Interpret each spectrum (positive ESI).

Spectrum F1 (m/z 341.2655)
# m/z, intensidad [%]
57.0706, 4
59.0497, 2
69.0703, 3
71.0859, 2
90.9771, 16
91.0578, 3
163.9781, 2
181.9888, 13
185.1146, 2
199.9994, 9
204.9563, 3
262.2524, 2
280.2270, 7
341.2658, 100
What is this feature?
Fragments with one fitting formula: 71.0859 C5H11+, 69.0703 C5H9+, 59.0497 C3H7O+. No confident formula. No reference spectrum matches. tR 70.6 min.

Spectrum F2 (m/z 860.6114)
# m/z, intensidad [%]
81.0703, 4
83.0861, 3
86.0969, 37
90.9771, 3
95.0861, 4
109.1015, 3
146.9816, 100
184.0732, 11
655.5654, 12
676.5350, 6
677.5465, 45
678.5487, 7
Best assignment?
Best ion formula, uncertain: C48H88NNaO8P+. Confidence 0.61. tR 70.6 min.
Annotated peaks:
  m/z 655.5654 C41H76NaO4+
  m/z 146.9816 C2H5NaO4P+
  m/z 95.0861 C7H11+
  m/z 86.0969 C5H12N+

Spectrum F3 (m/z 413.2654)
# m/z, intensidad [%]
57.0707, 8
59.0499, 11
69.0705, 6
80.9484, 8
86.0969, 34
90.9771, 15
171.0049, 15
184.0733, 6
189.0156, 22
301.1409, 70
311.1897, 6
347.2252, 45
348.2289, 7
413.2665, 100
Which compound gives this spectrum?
Fragments with one fitting formula: 86.0969 C5H12N+, 69.0705 C5H9+. No confident formula. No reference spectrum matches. tR 70.6 min.

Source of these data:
Species: Vulcanidas insolatus
Acquired on: Q Exactive
Preparation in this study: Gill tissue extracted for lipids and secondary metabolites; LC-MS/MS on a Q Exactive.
Material: gill tissue
Study: Bathymodiolus comp
Tags: metabolomics
